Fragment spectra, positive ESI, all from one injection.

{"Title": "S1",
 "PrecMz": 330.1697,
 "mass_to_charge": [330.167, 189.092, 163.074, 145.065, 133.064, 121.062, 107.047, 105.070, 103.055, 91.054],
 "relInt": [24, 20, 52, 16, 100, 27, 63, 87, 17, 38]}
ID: Assigned ions: 189.092 C12H13O2+, 133.064 C9H9O+, 105.070 C8H9+, 91.054 C7H7+. [M+NH4]+ of C19H20O4; a weak lead is c1cc(OCC2CO2)ccc1Cc1ccc(OCC2CO2)cc1 or something close to it. Estimated probability 0.56. Elutes at 10.6 min.
Possible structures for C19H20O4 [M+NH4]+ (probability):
- 0.30 c1cc(OCC2CO2)ccc1Cc1ccc(OCC2CO2)cc1
- 0.12 c1ccc(OCC2CO2)c(Cc2ccccc2OCC2CO2)c1
- 0.07 c1ccc(OCC2CO2)c(Cc2ccc(OCC3CO3)cc2)c1
- 0.51 none of these

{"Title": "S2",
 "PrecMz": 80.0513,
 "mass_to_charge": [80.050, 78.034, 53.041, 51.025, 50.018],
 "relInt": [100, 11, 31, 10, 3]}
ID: Losses from the precursor: HCN to 53.041. The ion is C5H6N+. Elutes at 10.6 min.

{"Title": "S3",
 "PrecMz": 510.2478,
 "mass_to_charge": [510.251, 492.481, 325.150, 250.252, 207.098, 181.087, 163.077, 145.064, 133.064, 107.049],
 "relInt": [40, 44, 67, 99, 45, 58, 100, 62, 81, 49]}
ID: Tentative composition C29H36NO7+. Another ion of the same compound would help confirm this. Estimated probability 0.90. Elutes at 10.6 min.

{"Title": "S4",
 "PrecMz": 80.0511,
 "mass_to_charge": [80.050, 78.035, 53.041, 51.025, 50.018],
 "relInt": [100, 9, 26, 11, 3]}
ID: Losses from the precursor: HCN to 53.041. The ion is C5H6N+. Elutes at 10.6 min.

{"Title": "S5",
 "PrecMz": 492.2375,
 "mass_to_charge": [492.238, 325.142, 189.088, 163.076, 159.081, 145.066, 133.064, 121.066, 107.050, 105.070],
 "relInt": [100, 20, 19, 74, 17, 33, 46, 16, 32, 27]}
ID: Main product ions: 325.142 C20H21O4+, 163.076 C10H11O2+, 145.066 C10H9O+, 133.064 C9H9O+, 107.050 C7H7O+, 105.070 C8H9+. C29H34NO6+; most likely C29H30O6 as [M+NH4]+. No structure assigned. Estimated probability 0.95. Elutes at 10.7 min.
Possible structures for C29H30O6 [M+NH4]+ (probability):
- 0.09 c1ccc(OCC2CO2)c(Cc2cccc(Cc3ccccc3OCC3CO3)c2OCC2CO2)c1
- 0.06 CC(c1ccc(OCC2CO2)cc1)(c1ccc(OCC2CO2)cc1)c1ccc(OCC2CO2)cc1
- 0.04 c1cc(OCC2CO2)ccc1Cc1ccc(Cc2ccc(OCC3CO3)cc2)c(OCC2CO2)c1
- 0.81 none of these

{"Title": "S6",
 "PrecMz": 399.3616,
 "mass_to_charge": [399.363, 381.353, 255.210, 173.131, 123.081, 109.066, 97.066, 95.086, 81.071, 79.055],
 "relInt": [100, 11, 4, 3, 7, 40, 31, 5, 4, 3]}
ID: Losses from the precursor: H2O to 381.353. Assigned ions: 381.353 C28H45+, 109.066 C7H9O+, 97.066 C6H9O+. [M+H]+ of C28H46O; best candidate, uncertain: campest-4-en-3-one, CC(C)C(C)CCC(C)C1CCC2C3CCC4=CC(=O)CCC4(C)C3CCC12C. Estimated probability 0.69. Elutes at 10.6 min.
Possible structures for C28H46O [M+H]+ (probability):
- 0.69 campest-4-en-3-one, CC(C)C(C)CCC(C)C1CCC2C3CCC4=CC(=O)CCC4(C)C3CCC12C
- 0.03 CCC(C)CCCC(C)C1CCC2C3CCC4=CC(=O)CCC4(C)C3CCC12C
- 0.28 none of these

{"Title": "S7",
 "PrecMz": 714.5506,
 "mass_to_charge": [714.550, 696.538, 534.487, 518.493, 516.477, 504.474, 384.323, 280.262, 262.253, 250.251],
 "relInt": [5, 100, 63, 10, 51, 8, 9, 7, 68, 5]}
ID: Losses from the precursor: H2O to 696.538, C6H12O6 to 534.487. Fragment formulas: 696.538 C40H74NO8+, 534.487 C34H64NO3+, 262.253 C18H32N+. A weak lead: HexCer 34:2;O3, C40H75NO9, [M+H]+. Estimated probability 0.59. Elutes at 10.6 min.

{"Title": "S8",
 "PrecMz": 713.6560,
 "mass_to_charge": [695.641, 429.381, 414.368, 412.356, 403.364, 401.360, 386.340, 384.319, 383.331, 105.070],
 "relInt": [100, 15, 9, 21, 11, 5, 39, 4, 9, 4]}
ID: Main product ions: 695.641 C46H83N2O2+, 429.381 C28H49N2O+, 412.356 C28H46NO+, 386.340 C26H44NO+. Tentative composition C46H85N2O3+. Estimated probability 0.61. Elutes at 10.7 min.

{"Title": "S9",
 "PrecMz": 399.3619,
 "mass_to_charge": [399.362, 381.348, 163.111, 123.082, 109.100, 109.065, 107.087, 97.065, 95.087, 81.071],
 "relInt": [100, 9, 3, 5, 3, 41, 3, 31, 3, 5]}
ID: Peaks explained: 381.348 C28H45+, 109.065 C7H9O+, 97.065 C6H9O+. [M+H]+ of C28H46O; best candidate, uncertain: campest-4-en-3-one, CC(C)C(C)CCC(C)C1CCC2C3CCC4=CC(=O)CCC4(C)C3CCC12C. Class: Steroids and steroid derivatives. Estimated probability 0.69. Elutes at 10.6 min.
Possible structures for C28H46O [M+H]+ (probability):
- 0.69 campest-4-en-3-one, CC(C)C(C)CCC(C)C1CCC2C3CCC4=CC(=O)CCC4(C)C3CCC12C
- 0.03 CCC(C)CCCC(C)C1CCC2C3CCC4=CC(=O)CCC4(C)C3CCC12C
- 0.28 none of these

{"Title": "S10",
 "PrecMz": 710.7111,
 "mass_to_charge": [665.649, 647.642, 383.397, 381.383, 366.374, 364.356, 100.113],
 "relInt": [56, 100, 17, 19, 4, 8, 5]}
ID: Losses from the precursor: C2H7N to 665.649. Fragments with one fitting formula: 100.113 C6H14N+. Candidate ion formulas, none certain: C49H92NO+, score 0.15. Elutes at 10.5 min.

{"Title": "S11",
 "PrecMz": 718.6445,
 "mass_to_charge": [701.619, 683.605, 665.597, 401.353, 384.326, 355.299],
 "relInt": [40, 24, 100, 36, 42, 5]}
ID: Losses from the precursor: NH3 to 701.619, H2O + NH3 to 683.605. Main product ions: 701.619 C44H81N2O4+, 665.597 C44H77N2O2+. C44H84N3O4+; most likely C44H80N2O4 as [M+NH4]+. No structure assigned. Estimated probability 0.72. Elutes at 10.6 min.
Possible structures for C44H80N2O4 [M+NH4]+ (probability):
- 0.30 CCCCCCC(O)CCCCCCCCCCC(=O)NCc1cccc(CNC(=O)CCCCCCCCCCC(O)CCCCCC)c1
- 0.08 CCCCCCC(O)CCCCCCCCCCC(=O)NCc1ccc(CNC(=O)CCCCCCCCCCC(O)CCCCCC)cc1
- 0.62 none of these

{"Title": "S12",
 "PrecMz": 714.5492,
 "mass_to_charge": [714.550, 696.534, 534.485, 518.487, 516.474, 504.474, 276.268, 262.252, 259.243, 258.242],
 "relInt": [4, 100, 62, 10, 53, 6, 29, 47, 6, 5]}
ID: Losses from the precursor: C6H12O6 to 534.485. Fragments: 534.485 C34H64NO3+, 276.268 C19H34N+, 262.252 C18H32N+. The ion is C40H76NO9+. Class: Sphingolipids. Estimated probability 0.99. Elutes at 10.5 min.

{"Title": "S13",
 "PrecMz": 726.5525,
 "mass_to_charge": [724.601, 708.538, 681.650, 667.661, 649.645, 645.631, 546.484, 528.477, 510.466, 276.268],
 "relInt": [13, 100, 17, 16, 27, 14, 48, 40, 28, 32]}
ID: Losses from the precursor: H2O to 708.538. Main product ions: 708.538 C41H74NO8+, 546.484 C35H64NO3+, 528.477 C35H62NO2+. Probably HexCer 35:3;O3, C41H75NO9, as [M+H]+. Estimated probability 0.84. Elutes at 10.5 min.

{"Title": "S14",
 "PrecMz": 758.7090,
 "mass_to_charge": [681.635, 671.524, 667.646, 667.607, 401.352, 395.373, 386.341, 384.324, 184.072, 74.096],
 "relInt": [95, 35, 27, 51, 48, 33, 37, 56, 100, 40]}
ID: Losses from the precursor: C3H9NO2 to 667.646. Fragments with one fitting formula: 74.096 C4H12N+. Elutes at 10.7 min.

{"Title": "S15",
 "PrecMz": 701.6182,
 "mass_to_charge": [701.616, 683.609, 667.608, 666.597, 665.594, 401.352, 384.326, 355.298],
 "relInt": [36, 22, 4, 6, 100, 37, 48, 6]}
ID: Losses from the precursor: H2O to 683.609, 2 H2O to 665.594. Fragment formulas: 683.609 C44H79N2O3+, 665.594 C44H77N2O2+, 401.352 C26H45N2O+, 384.326 C26H42NO+. [M+H]+ of C44H80N2O4; a weak lead is CCCCCCC(O)CCCCCCCCCCC(=O)NCc1cccc(CNC(=O)CCCCCCCCCCC(O)CCCCCC)c1 or something close to it. Estimated probability 0.55. Elutes at 10.6 min.
Possible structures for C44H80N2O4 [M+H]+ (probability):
- 0.55 CCCCCCC(O)CCCCCCCCCCC(=O)NCc1cccc(CNC(=O)CCCCCCCCCCC(O)CCCCCC)c1
- 0.05 CCCCCCC(O)CCCCCCCCCCC(=O)NCc1ccc(CNC(=O)CCCCCCCCCCC(O)CCCCCC)cc1
- 0.40 none of these

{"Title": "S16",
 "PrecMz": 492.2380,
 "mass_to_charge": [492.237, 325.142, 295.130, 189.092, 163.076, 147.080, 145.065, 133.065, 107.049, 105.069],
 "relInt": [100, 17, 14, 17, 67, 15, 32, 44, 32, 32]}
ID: Fragment formulas: 163.076 C10H11O2+, 145.065 C10H9O+, 133.065 C9H9O+, 105.069 C8H9+. C29H34NO6+; most likely C29H30O6 as [M+NH4]+. No structure assigned. Estimated probability 0.95. Elutes at 10.6 min.
Possible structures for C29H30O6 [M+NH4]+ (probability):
- 0.09 c1ccc(OCC2CO2)c(Cc2cccc(Cc3ccccc3OCC3CO3)c2OCC2CO2)c1
- 0.06 CC(c1ccc(OCC2CO2)cc1)(c1ccc(OCC2CO2)cc1)c1ccc(OCC2CO2)cc1
- 0.04 c1cc(OCC2CO2)ccc1Cc1ccc(Cc2ccc(OCC3CO3)cc2)c(OCC2CO2)c1
- 0.81 none of these

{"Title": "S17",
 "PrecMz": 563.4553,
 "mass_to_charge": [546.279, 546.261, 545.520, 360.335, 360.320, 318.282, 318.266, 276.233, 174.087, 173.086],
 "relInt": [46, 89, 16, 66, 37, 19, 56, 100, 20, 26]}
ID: The ion is C37H59N2O2+. This scan alone may not settle the call. Elutes at 10.5 min.

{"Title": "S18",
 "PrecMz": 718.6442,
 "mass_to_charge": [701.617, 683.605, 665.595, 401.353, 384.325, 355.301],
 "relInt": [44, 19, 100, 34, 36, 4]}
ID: Losses from the precursor: NH3 to 701.617, H2O + NH3 to 683.605. Main product ions: 701.617 C44H81N2O4+, 665.595 C44H77N2O2+, 401.353 C26H45N2O+. C44H84N3O4+; most likely C44H80N2O4 as [M+NH4]+. No structure assigned. Estimated probability 0.72. Elutes at 10.6 min.
Possible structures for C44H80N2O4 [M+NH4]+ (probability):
- 0.30 CCCCCCC(O)CCCCCCCCCCC(=O)NCc1cccc(CNC(=O)CCCCCCCCCCC(O)CCCCCC)c1
- 0.08 CCCCCCC(O)CCCCCCCCCCC(=O)NCc1ccc(CNC(=O)CCCCCCCCCCC(O)CCCCCC)cc1
- 0.62 none of these

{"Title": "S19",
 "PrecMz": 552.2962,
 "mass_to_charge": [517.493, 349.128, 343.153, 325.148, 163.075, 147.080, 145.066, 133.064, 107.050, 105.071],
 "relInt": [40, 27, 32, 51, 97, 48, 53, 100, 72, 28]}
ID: Fragment formulas: 343.153 C20H23O5+, 163.075 C10H11O2+, 147.080 C10H11O+, 145.066 C10H9O+, 133.064 C9H9O+, 107.050 C7H7O+. Tentative composition C32H42NO7+. Estimated probability 0.80. Elutes at 10.6 min.

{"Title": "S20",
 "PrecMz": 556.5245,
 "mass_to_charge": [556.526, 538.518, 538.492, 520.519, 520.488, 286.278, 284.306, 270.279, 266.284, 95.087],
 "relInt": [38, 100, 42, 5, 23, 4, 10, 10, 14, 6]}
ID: Losses from the precursor: H2O to 538.518. Probably Cer 34:0;O3, C34H69NO4, as [M+H]+. This scan alone may not settle the call. Estimated probability 0.84. Elutes at 10.8 min.

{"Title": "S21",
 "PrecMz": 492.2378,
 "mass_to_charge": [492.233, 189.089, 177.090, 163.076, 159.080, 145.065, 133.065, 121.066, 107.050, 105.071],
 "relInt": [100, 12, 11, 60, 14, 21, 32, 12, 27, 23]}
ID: Unknown. Elutes at 10.6 min.

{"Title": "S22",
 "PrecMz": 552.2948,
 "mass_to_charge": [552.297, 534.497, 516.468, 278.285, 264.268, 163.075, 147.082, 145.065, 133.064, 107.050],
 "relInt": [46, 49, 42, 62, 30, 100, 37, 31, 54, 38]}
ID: Main product ions: 163.075 C10H11O2+, 145.065 C10H9O+, 133.064 C9H9O+, 107.050 C7H7O+. Tentative composition C32H42NO7+. Estimated probability 0.82. Elutes at 10.6 min.

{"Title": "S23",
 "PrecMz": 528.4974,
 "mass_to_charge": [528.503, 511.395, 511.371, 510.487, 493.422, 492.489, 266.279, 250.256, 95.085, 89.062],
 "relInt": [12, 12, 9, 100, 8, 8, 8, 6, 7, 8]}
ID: Losses from the precursor: H2O to 510.487. A weak lead: Cer 32:0;O3, C32H65NO4, [M+H]+. Estimated probability 0.58. Elutes at 10.6 min.

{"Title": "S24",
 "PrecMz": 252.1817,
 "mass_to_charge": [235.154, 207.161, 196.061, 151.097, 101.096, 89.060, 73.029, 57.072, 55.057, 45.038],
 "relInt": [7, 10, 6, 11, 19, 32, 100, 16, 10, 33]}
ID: Main product ions: 101.096 C6H13O+, 89.060 C4H9O2+, 73.029 C3H5O2+. [M+NH4]+ of C11H22O5; best candidate, uncertain: 2-[2-(2-butoxyethoxy)ethoxy]ethyl formate, CCCCOCCOCCOCCOC=O. Class: Carboxylic acids and derivatives. Estimated probability 0.52. Elutes at 10.6 min.
Possible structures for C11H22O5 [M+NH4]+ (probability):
- 0.52 2-[2-(2-butoxyethoxy)ethoxy]ethyl formate, CCCCOCCOCCOCCOC=O
- 0.48 none of these

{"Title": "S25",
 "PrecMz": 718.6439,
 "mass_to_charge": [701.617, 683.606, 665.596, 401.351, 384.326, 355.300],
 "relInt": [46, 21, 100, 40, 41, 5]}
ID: Losses from the precursor: NH3 to 701.617, H2O + NH3 to 683.606. Fragments: 701.617 C44H81N2O4+, 683.606 C44H79N2O3+, 665.596 C44H77N2O2+, 401.351 C26H45N2O+, 355.300 C25H39O+. C44H84N3O4+; most likely C44H80N2O4 as [M+NH4]+. No structure assigned. Estimated probability 0.72. Elutes at 10.7 min.
Possible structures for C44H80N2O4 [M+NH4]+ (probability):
- 0.30 CCCCCCC(O)CCCCCCCCCCC(=O)NCc1cccc(CNC(=O)CCCCCCCCCCC(O)CCCCCC)c1
- 0.08 CCCCCCC(O)CCCCCCCCCCC(=O)NCc1ccc(CNC(=O)CCCCCCCCCCC(O)CCCCCC)cc1
- 0.62 none of these

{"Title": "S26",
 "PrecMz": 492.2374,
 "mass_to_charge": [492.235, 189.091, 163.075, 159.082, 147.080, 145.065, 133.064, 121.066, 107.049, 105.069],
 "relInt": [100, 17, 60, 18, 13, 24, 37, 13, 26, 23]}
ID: Fragments: 163.075 C10H11O2+, 133.064 C9H9O+. C29H34NO6+; most likely C29H30O6 as [M+NH4]+. No structure assigned. Estimated probability 0.95. Elutes at 10.7 min.
Possible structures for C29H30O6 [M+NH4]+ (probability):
- 0.09 c1ccc(OCC2CO2)c(Cc2cccc(Cc3ccccc3OCC3CO3)c2OCC2CO2)c1
- 0.06 CC(c1ccc(OCC2CO2)cc1)(c1ccc(OCC2CO2)cc1)c1ccc(OCC2CO2)cc1
- 0.04 c1cc(OCC2CO2)ccc1Cc1ccc(Cc2ccc(OCC3CO3)cc2)c(OCC2CO2)c1
- 0.81 none of these

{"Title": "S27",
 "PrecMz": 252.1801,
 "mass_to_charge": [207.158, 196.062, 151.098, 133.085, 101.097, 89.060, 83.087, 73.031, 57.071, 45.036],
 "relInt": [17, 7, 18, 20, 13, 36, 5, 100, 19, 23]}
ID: Losses from the precursor: CH3NO to 207.158. Main product ions: 133.085 C6H13O3+, 89.060 C4H9O2+. The ion is C11H26NO5+. Class: Carboxylic acids and derivatives. Estimated probability 0.99. Elutes at 10.6 min.

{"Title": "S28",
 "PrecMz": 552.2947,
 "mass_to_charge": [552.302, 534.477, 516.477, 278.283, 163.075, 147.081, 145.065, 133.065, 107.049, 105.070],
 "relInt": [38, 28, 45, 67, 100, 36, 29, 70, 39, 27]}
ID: Fragment formulas: 163.075 C10H11O2+, 133.065 C9H9O+. Tentative composition C32H42NO7+. Estimated probability 0.82. Elutes at 10.6 min.

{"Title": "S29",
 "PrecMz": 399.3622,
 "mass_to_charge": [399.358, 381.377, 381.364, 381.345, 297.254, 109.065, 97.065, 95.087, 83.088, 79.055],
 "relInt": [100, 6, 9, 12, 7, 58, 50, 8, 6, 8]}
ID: Candidate ion formulas, none certain: C28H47O+, score 0.71. If C28H47O+: assigned ions: 109.065 C7H9O+, 97.065 C6H9O+. Elutes at 10.7 min.

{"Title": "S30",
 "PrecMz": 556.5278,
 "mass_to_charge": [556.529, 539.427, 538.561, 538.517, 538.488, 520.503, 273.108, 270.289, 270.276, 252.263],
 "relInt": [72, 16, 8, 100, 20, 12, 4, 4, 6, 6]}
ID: Losses from the precursor: H2O to 538.517, 2 H2O to 520.503. Tentative composition C34H70NO4+. Estimated probability 0.63. Elutes at 10.7 min.

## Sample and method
Source given for the study: unidentified soil organisms
Mass spectrometer: TripleTOF 5600
Method: positive mode, TripleTOF 5600
Material: soil
Project: Nitrogen deposition soil samples
